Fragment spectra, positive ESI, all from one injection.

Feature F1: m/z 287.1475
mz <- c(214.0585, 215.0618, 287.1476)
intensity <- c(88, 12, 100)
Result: Best ion formula, uncertain: C13H20N4NaO2+. This ion alone may not settle the call. Elutes at 159 s.

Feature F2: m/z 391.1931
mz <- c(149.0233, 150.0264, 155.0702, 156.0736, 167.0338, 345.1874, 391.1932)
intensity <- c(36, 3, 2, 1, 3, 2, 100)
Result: Ion C16H32NaO9+, likely [M+Na]+ of C16H32O9; structure open. This ion alone may not settle the call. Elutes at 161 s.

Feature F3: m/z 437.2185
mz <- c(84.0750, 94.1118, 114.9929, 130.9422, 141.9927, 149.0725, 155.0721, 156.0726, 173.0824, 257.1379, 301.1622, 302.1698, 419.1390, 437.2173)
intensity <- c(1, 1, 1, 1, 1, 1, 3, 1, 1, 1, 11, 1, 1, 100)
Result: Best ion formula, uncertain: C22H30N4NaO4+. This scan alone may not settle the call. Elutes at 163 s.

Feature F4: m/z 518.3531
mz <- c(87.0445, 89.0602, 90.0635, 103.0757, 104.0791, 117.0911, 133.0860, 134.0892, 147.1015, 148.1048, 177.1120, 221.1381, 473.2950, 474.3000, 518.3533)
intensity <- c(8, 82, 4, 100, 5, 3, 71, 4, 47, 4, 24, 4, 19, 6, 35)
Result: Losses from the precursor: C2H7N to 473.2950. By mass alone: 89.0602 C4H9O2+, 87.0445 C4H7O2+. Commonly read as 89.0602 (polyethylene glycol unit), though other structures fit. Elutes at 159 s.

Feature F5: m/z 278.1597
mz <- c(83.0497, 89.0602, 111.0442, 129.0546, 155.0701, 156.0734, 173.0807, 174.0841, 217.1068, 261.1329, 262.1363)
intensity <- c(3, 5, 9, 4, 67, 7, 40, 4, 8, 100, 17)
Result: Peaks explained: 261.1329 C12H21O6+, 111.0442 C6H7O2+. [M+NH4]+ of C12H20O6; best candidate, uncertain: 1,4,7,10-tetraoxacyclohexadecane-11,16-dione, O=C1CCCCC(=O)OCCOCCOCCO1. Elutes at 162 s.
Ranked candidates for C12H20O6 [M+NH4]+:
1,4,7,10-tetraoxacyclohexadecane-11,16-dione, O=C1CCCCC(=O)OCCOCCOCCO1 (61%)
none of these (39%)

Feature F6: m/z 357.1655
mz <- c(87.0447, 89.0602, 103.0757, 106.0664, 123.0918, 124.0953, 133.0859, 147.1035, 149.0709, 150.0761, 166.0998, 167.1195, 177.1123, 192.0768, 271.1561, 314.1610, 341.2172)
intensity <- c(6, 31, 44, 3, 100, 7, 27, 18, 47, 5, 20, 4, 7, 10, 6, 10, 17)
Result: Best ion formula, uncertain: C17H21N6O3+. Elutes at 163 s.

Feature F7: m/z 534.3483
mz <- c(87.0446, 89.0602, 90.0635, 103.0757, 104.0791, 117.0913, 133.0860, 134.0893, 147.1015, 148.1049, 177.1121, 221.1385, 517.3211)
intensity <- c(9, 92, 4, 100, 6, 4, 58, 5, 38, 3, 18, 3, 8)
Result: [M+NH4]+ of C23H48O12, probably COCCOCCOCCOCCOCCOCCOCCOCCOCCOCCOCCO. Elutes at 165 s.
Ranked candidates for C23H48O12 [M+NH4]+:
COCCOCCOCCOCCOCCOCCOCCOCCOCCOCCOCCO (77%)
none of these (23%)

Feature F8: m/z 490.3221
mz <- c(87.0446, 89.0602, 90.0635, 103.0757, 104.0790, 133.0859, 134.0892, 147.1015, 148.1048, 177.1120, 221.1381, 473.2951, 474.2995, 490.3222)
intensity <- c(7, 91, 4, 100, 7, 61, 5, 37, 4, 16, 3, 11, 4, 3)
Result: [M+NH4]+ of C21H44O11, probably COCCOCCOCCOCCOCCOCCOCCOCCOCCOCCO. Elutes at 158 s.
Ranked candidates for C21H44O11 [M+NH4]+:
COCCOCCOCCOCCOCCOCCOCCOCCOCCOCCO (75%)
none of these (25%)

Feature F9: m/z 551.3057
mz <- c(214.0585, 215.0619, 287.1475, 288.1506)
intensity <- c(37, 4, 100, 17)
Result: Ion C26H40N8NaO4+, likely [2M+Na]+ of C13H20N4O2; structure open. This ion alone may not settle the call. Elutes at 161 s.

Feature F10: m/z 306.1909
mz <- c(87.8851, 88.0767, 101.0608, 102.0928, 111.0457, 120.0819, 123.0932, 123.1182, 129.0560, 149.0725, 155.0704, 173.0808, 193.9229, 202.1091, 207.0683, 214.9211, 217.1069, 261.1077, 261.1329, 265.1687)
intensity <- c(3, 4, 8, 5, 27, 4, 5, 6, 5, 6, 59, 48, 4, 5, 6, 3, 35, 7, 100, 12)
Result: Ranked ion formulas (unconfirmed): C14H28NO6+ (73% of fragment height). Assuming C14H28NO6+: main product ions: 261.1329 C12H21O6+, 217.1069 C10H17O5+. Losses from the precursor: C2H7N to 261.1329. Elutes at 161 s.

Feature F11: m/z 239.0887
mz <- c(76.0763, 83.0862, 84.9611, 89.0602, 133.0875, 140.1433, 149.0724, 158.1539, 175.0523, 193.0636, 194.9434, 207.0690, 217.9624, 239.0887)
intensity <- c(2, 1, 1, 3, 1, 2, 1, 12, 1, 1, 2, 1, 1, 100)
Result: Composition C10H16NaO5+; not identified further. This ion alone may not settle the call. Elutes at 161 s.

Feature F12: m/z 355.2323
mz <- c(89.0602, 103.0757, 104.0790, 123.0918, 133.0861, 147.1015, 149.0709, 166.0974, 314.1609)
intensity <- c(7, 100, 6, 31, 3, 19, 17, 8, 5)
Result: Peaks explained: 147.1015 C7H15O3+, 103.0757 C5H11O2+, 89.0602 C4H9O2+. [M+H]+ of C16H34O8; best candidate, uncertain: COCCOCCOCCOCCOCCOCCOCCOC. Elutes at 158 s.
Ranked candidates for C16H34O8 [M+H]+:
COCCOCCOCCOCCOCCOCCOCCOC (67%)
none of these (33%)

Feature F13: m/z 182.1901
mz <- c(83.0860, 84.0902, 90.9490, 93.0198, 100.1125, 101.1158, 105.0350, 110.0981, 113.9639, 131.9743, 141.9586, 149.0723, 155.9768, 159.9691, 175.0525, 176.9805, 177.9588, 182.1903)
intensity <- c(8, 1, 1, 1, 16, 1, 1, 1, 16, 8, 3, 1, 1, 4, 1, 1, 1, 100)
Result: Peaks explained: 110.0981 C7H12N+, 100.1125 C6H14N+, 83.0860 C6H11+. Composition C12H24N+; not identified further. Elutes at 164 s.

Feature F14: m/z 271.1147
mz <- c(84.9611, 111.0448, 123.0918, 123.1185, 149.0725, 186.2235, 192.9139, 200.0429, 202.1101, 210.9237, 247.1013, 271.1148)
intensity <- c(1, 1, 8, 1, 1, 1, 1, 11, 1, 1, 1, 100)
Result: Composition C11H20NaO6+; not identified further. This ion alone may not settle the call. Elutes at 157 s.

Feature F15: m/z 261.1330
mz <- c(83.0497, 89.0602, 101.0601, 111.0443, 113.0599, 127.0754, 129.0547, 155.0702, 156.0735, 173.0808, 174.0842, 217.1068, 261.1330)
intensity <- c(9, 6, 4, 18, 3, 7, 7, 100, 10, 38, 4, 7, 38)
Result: Probably not a sample metabolite as such: magnesium adduct ion, MgC12H19N3O2+. Elutes at 159 s.

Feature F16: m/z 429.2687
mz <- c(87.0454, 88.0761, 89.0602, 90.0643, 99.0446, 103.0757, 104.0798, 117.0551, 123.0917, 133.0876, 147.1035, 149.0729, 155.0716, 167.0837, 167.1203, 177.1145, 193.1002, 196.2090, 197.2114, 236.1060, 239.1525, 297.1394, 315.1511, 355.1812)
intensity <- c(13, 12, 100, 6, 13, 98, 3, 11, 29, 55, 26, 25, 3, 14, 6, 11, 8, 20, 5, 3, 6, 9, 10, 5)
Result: [M+H]+ of C19H40O10; a weak lead is nonaethylene glycol monomethyl ether, COCCOCCOCCOCCOCCOCCOCCOCCOCCO or something close to it. Elutes at 158 s.
Ranked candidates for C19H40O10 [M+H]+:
nonaethylene glycol monomethyl ether, COCCOCCOCCOCCOCCOCCOCCOCCOCCO (34%)
none of these (66%)

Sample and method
Species: Homo sapiens
Instrument: Q Exactive
Preparation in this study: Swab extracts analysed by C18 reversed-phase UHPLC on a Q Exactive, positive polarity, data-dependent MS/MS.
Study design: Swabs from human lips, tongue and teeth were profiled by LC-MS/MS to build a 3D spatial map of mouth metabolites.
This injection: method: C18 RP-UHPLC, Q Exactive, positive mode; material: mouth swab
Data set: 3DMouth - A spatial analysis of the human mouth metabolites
Keywords: Human, Swab, Mouth, Teeth
Accession: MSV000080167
